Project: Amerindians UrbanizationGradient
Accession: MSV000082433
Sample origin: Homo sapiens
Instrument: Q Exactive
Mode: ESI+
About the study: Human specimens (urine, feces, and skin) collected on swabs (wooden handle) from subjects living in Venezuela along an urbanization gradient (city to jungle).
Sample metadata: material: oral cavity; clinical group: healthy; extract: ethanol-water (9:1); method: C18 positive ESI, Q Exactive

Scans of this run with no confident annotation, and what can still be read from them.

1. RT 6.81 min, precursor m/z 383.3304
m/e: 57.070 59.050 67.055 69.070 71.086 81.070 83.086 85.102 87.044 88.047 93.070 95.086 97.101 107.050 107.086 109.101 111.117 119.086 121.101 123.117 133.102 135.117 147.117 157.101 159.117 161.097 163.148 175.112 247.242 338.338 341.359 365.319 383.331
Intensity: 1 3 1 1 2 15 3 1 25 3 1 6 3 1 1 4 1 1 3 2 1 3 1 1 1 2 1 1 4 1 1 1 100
annotation: [C4H9+] [C3H7O+] [C5H7+] [C5H9+] [C5H11+] [C6H9+] [C6H11+] - - - [C7H9+] [C7H11+] [C7H13+] [C7H7O+] [C8H11+] [C8H13+] [C8H15+] [C9H11+] - [C9H15+] - - - [C12H13+] - [C11H13O+] [C12H19+] [C12H15O+] [C18H31+ (loss of C9H12O)] - - - [C27H43O+ (precursor)]
Call: Ion formula C27H43O+; adduct and structure open. Likely class: Steroids and steroid derivatives. Confidence 0.94.
Possible structures for C27H42O [M+H]+ (probability): 3,5-cholestadien-7-one, CC(C)CCCC(C)C1CCC2C3C(=O)C=C4C=CCCC4(C)C3CCC12C: 0.21 | Cholest-4,6-Dien-3-One, CC(C)CCCC(C)C1CCC2C3C=CC4=CC(=O)CCC4(C)C3CCC12C: 0.10 | not listed: 0.69

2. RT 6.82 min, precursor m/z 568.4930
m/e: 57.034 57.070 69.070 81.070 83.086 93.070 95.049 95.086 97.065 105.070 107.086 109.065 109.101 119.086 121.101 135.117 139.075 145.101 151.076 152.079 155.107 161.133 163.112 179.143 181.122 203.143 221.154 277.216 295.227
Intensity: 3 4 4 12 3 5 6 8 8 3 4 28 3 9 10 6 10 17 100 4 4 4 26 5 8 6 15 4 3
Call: Formula candidates: C34H66NO5+ (100% of fragment height). If right, neutral C34H62O5, [M+NH4]+. Under C34H66NO5+: peaks explained: 277.216 C18H29O2+, 221.154 C14H21O2+, 203.143 C14H19O+, 181.122 C11H17O2+, 179.143 C12H19O+, 163.112 C11H15O+, 161.133 C12H17+, 155.107 C9H15O2+, 151.076 C9H11O2+, 145.101 C11H13+, 139.075 C8H11O2+, 119.086 C9H11+, 109.065 C7H9O+, 107.086 C8H11+, 97.065 C6H9O+, 95.086 C7H11+, 95.049 C6H7O+, 93.070 C7H9+, 81.070 C6H9+, 69.070 C5H9+. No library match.

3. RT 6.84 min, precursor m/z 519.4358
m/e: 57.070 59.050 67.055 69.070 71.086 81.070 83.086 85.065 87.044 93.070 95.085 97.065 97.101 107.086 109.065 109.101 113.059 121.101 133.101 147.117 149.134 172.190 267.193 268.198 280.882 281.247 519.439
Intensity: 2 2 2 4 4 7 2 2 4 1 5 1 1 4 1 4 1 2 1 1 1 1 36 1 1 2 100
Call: By mass alone: 109.101 C8H13+, 107.086 C8H11+, 95.085 C7H11+, 87.044 C4H7O2+, 83.086 C6H11+, 81.070 C6H9+, 71.086 C5H11+, 69.070 C5H9+, 67.055 C5H7+, 57.070 C4H9+. Formula candidates: C28H59N2O6+ (97% of fragment height). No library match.

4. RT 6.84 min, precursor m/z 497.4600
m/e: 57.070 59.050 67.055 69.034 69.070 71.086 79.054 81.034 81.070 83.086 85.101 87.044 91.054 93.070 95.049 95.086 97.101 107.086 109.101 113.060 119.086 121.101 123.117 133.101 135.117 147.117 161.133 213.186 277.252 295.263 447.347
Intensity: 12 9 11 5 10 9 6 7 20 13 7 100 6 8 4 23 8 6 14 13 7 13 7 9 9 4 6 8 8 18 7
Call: By mass alone: 161.133 C12H17+, 123.117 C9H15+, 119.086 C9H11+, 109.101 C8H13+, 107.086 C8H11+, 97.101 C7H13+, 95.086 C7H11+, 93.070 C7H9+, 91.054 C7H7+, 87.044 C4H7O2+, 85.101 C6H13+, 83.086 C6H11+, 81.070 C6H9+, 81.034 C5H5O+, 79.054 C6H7+, 71.086 C5H11+, 69.070 C5H9+, 69.034 C4H5O+, 67.055 C5H7+, 59.050 C3H7O+, 57.070 C4H9+. No formula scored well. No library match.

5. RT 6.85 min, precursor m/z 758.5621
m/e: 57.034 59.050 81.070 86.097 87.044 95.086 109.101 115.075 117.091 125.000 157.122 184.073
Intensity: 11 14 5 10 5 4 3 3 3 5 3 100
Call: By mass alone: 86.097 C5H12N+, 59.050 C3H7O+, 57.034 C3H5O+. No formula scored well. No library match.

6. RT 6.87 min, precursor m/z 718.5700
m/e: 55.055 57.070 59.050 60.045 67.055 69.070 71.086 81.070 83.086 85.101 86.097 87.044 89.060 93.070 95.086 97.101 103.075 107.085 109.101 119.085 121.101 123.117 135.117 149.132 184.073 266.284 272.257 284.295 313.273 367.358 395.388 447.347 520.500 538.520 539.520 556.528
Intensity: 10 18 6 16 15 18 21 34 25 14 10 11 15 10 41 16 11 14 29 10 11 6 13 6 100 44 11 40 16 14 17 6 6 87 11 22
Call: By mass alone: 149.132 C11H17+, 123.117 C9H15+, 119.085 C9H11+, 109.101 C8H13+, 107.085 C8H11+, 97.101 C7H13+, 95.086 C7H11+, 93.070 C7H9+, 89.060 C4H9O2+, 87.044 C4H7O2+, 86.097 C5H12N+, 85.101 C6H13+, 83.086 C6H11+, 81.070 C6H9+, 71.086 C5H11+, 69.070 C5H9+, 67.055 C5H7+, 60.045 C2H6NO+, 59.050 C3H7O+, 57.070 C4H9+, 55.055 C4H7+. No formula scored well. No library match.

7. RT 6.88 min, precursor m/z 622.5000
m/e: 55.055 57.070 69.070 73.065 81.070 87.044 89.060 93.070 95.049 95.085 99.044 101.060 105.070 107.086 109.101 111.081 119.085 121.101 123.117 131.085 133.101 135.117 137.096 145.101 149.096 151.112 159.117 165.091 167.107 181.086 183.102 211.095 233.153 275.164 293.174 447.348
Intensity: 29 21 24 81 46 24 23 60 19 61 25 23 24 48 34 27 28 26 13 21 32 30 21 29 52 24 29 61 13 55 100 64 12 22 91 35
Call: By mass alone: 159.117 C12H15+, 149.096 C10H13O+, 145.101 C11H13+, 137.096 C9H13O+, 131.085 C10H11+, 123.117 C9H15+, 119.085 C9H11+, 109.101 C8H13+, 107.086 C8H11+, 105.070 C8H9+, 99.044 C5H7O2+, 95.085 C7H11+, 93.070 C7H9+, 89.060 C4H9O2+, 87.044 C4H7O2+, 81.070 C6H9+, 73.065 C4H9O+, 69.070 C5H9+, 57.070 C4H9+, 55.055 C4H7+. No formula scored well. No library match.

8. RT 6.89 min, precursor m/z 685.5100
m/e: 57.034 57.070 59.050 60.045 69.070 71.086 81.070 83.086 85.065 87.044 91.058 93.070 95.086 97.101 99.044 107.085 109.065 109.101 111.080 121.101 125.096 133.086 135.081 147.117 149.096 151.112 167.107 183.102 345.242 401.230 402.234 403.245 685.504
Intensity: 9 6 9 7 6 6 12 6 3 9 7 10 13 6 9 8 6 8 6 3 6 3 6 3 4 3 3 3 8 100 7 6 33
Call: By mass alone: 125.096 C8H13O+, 109.101 C8H13+, 107.085 C8H11+, 97.101 C7H13+, 95.086 C7H11+, 93.070 C7H9+, 87.044 C4H7O2+, 83.086 C6H11+, 81.070 C6H9+, 71.086 C5H11+, 69.070 C5H9+, 60.045 C2H6NO+, 59.050 C3H7O+, 57.070 C4H9+, 57.034 C3H5O+. Formula candidates: C36H69N4O8+ (96% of fragment height). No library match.

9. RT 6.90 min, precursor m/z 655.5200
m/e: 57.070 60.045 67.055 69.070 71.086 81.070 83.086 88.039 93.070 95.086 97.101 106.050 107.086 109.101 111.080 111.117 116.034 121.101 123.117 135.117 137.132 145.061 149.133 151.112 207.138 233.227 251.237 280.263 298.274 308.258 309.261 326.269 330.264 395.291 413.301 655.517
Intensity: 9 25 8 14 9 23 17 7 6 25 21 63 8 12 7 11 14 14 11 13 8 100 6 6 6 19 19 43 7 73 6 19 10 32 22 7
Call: By mass alone: 151.112 C10H15O+, 149.133 C11H17+, 145.061 C5H9N2O3+, 137.132 C10H17+, 123.117 C9H15+, 116.034 C4H6NO3+, 111.117 C8H15+, 109.101 C8H13+, 107.086 C8H11+, 106.050 C3H8NO3+, 97.101 C7H13+, 95.086 C7H11+, 93.070 C7H9+, 88.039 C3H6NO2+, 83.086 C6H11+, 81.070 C6H9+, 71.086 C5H11+, 69.070 C5H9+, 67.055 C5H7+, 60.045 C2H6NO+, 57.070 C4H9+. No formula scored well. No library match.

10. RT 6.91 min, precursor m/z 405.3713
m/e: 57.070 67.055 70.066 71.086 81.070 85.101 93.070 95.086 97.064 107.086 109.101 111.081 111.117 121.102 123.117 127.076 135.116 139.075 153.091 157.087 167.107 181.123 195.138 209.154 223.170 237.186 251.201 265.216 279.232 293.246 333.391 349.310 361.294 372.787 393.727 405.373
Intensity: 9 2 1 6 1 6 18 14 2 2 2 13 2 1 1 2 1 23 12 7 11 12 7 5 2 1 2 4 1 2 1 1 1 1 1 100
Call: By mass alone: 157.087 C8H13O3+, 127.076 C7H11O2+, 123.117 C9H15+, 111.117 C8H15+, 111.081 C7H11O+, 109.101 C8H13+, 107.086 C8H11+, 95.086 C7H11+, 93.070 C7H9+, 85.101 C6H13+, 81.070 C6H9+, 71.086 C5H11+, 67.055 C5H7+, 57.070 C4H9+. Formula candidates: C27H49O2+ (95% of fragment height). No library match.

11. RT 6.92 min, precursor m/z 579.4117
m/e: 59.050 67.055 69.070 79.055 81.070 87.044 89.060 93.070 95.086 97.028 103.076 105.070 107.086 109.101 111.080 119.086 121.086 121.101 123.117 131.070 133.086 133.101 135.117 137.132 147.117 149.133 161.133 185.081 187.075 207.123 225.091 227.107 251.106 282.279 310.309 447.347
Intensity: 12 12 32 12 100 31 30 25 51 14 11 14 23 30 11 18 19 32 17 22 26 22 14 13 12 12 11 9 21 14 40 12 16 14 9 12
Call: By mass alone: 161.133 C12H17+, 149.133 C11H17+, 147.117 C11H15+, 137.132 C10H17+, 131.070 C6H11O3+, 123.117 C9H15+, 119.086 C9H11+, 109.101 C8H13+, 107.086 C8H11+, 105.070 C8H9+, 103.076 C5H11O2+, 95.086 C7H11+, 93.070 C7H9+, 89.060 C4H9O2+, 87.044 C4H7O2+, 81.070 C6H9+, 79.055 C6H7+, 69.070 C5H9+, 67.055 C5H7+, 59.050 C3H7O+. Formula candidates: C30H59O10+ (96% of fragment height). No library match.

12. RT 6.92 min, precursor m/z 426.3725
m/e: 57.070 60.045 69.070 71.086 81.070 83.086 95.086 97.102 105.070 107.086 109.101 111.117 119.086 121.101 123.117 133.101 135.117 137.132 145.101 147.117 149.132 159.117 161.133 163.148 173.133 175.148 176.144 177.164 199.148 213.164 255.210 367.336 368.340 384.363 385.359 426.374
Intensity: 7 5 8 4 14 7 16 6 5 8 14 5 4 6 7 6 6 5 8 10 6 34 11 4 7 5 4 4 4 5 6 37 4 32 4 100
annotation: [C4H9+] [C2H6NO+] [C5H9+] [C5H11+] [C6H9+] [C6H11+] [C7H11+] [C7H13+] [C8H9+] [C8H11+] [C8H13+] [C8H15+] [C9H11+] - [C9H15+] - - [C10H17+] [C11H13+] [C11H15+] [C11H17+] [C12H15+] [C12H17+] [C12H19+] [C13H17+] [C13H19+] [C12H18N+] [C13H21+] [C15H19+] [C16H21+] [C19H27+ (loss of C10H21NO)] [C27H43+ (loss of C2H5NO)] - [C27H46N+ (loss of C2H2O)] - [C29H48NO+ (precursor)]
Call: Best ion formula, uncertain: C29H48NO+. Likely class: Steroids and steroid derivatives. Confidence 0.76.
Possible structures (probability): CC(=O)NC1CCC2(C)C(=CC=C3C2CCC2(C)C3CCC2C(C)CCCC(C)C)C1 as [M+H]+: 0.07 | CC(=O)NC1CC2C3CCC(C(C)CCCC(C)C)C3(C)CCC2C2(C)CCC(O)CC12O as [M+H-2H2O]+: 0.04 | not listed: 0.89

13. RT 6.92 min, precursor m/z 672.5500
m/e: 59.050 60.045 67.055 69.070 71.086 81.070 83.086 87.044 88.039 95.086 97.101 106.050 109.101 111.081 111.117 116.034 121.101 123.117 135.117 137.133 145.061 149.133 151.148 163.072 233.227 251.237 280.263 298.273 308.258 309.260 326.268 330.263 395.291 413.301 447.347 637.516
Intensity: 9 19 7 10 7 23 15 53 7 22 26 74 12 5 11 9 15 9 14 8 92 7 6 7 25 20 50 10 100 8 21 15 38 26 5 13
annotation: [C3H7O+] [C2H6NO+] [C5H7+] [C5H9+] [C5H11+] [C6H9+] [C6H11+] [C4H7O2+] [C3H6NO2+] [C7H11+] [C7H13+] [C3H8NO3+] [C8H13+] [C7H11O+] [C8H15+] [C4H6NO3+] - [C9H15+] - [C10H17+] [C5H9N2O3+] [C11H17+] [C11H19+] [C5H11N2O4+] [C17H29+] [C17H31O+] [C18H34NO+] [C18H36NO2+] [C19H34NO2+] - [C19H36NO3+] [C18H36NO4+] - [C22H41N2O5+] - [C37H69N2O6+ (loss of H2O + NH3)]
Call: [M+NH4]+ of C37H70N2O7; a weak lead is CC(C)CCCCCCCCCCCC(=O)OC(CCCCCCCCCCCC(C)C)CC(=O)NCC(=O)NC(CO)C(=O)O or something close to it. Likely class: Carboxylic acids and derivatives. Confidence 0.52.
Possible structures for C37H70N2O7 [M+NH4]+ (probability): CC(C)CCCCCCCCCCCC(=O)OC(CCCCCCCCCCCC(C)C)CC(=O)NCC(=O)NC(CO)C(=O)O: 0.20 | not listed: 0.80

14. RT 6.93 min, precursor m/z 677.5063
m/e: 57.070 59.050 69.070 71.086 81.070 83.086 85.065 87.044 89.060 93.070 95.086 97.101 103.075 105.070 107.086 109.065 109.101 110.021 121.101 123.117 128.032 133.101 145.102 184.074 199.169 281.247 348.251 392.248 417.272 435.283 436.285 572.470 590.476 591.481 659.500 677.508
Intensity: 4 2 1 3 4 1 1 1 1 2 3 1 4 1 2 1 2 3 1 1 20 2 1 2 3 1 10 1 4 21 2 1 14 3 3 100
annotation: [C4H9+] [C3H7O+] [C5H9+] [C5H11+] [C6H9+] [C6H11+] [C5H9O+] [C4H7O2+] - [C7H9+] [C7H11+] [C7H13+] [C5H11O2+] [C8H9+] [C8H11+] [C7H9O+] [C8H13+] [C3H5NNaO2+] - [C9H15+] [C3H7NNaO3+] - [C11H13+] - [C12H23O2+] [C18H33O2+] [C19H35NNaO3+] - [C22H38N2NaO4+] [C22H40N2NaO5+] - [C36H62NO4+ (loss of CH8NNaO3)] - - [C37H68N2NaO6+ (loss of H2O)] [C37H70N2NaO7+ (precursor)]
Call: [M+Na]+ of C37H70N2O7; a weak lead is CC(C)CCCCCCCCCCCC(=O)OC(CCCCCCCCCCCC(C)C)CC(=O)NCC(=O)NC(CO)C(=O)O or something close to it. Confidence 0.51.
Possible structures for C37H70N2O7 [M+Na]+ (probability): CC(C)CCCCCCCCCCCC(=O)OC(CCCCCCCCCCCC(C)C)CC(=O)NCC(=O)NC(CO)C(=O)O: 0.34 | NAGlySer 15:0/17:0, CCCCCCCCCCCCCCC(=O)OC(CCCCCCCC)CCCCCCCC(=O)NCC(=O)NC(CO)C(=O)O: 0.08 | CCCC(C)CCCCCCCCCC(CC(=O)NCC(=O)NC(CO)C(=O)O)OC(=O)CCCCCCCCCCCC(C)C: 0.04 | not listed: 0.54

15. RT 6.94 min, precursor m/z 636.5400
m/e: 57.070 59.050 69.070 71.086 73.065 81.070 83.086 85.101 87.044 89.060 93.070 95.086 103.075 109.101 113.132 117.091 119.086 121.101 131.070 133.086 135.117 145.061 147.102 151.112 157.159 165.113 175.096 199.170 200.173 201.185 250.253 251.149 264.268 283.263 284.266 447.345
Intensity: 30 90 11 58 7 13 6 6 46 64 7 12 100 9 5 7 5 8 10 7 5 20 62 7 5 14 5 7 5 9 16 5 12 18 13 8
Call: Formula candidates: C35H74NO8+ (92% of fragment height). If right, neutral C35H70O8, [M+NH4]+. Under C35H74NO8+: fragments: 283.263 C18H35O2+, 264.268 C18H34N+, 251.149 C11H23O6+, 250.253 C17H32N+, 201.185 C12H25O2+, 199.170 C12H23O2+, 175.096 C8H15O4+, 165.113 C7H17O4+, 157.159 C10H21O+, 151.112 C10H15O+, 147.102 C7H15O3+, 131.070 C6H11O3+, 119.086 C9H11+, 117.091 C6H13O2+, 113.132 C8H17+, 109.101 C8H13+, 103.075 C5H11O2+, 95.086 C7H11+, 93.070 C7H9+, 87.044 C4H7O2+, 85.101 C6H13+, 83.086 C6H11+, 81.070 C6H9+, 73.065 C4H9O+, 71.086 C5H11+, 69.070 C5H9+, 59.050 C3H7O+, 57.070 C4H9+. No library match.

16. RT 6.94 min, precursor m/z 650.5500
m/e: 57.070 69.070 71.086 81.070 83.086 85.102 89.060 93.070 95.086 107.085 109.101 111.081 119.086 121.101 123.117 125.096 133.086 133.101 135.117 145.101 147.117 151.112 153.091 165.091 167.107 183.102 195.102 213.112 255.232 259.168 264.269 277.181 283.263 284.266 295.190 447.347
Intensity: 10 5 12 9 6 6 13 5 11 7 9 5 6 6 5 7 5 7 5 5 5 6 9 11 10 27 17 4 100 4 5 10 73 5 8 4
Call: Formula candidates: C43H72NO3+ (96% of fragment height). Under C43H72NO3+: fragments: 283.263 C18H35O2+, 277.181 C17H25O3+, 264.269 C18H34N+, 259.168 C17H23O2+, 255.232 C16H31O2+, 195.102 C11H15O3+, 183.102 C10H15O3+, 167.107 C10H15O2+, 165.091 C10H13O2+, 153.091 C9H13O2+, 151.112 C10H15O+, 147.117 C11H15+, 145.101 C11H13+, 125.096 C8H13O+, 123.117 C9H15+, 119.086 C9H11+, 111.081 C7H11O+, 109.101 C8H13+, 107.085 C8H11+, 95.086 C7H11+, 93.070 C7H9+, 85.102 C6H13+, 83.086 C6H11+, 81.070 C6H9+, 71.086 C5H11+, 69.070 C5H9+, 57.070 C4H9+. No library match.
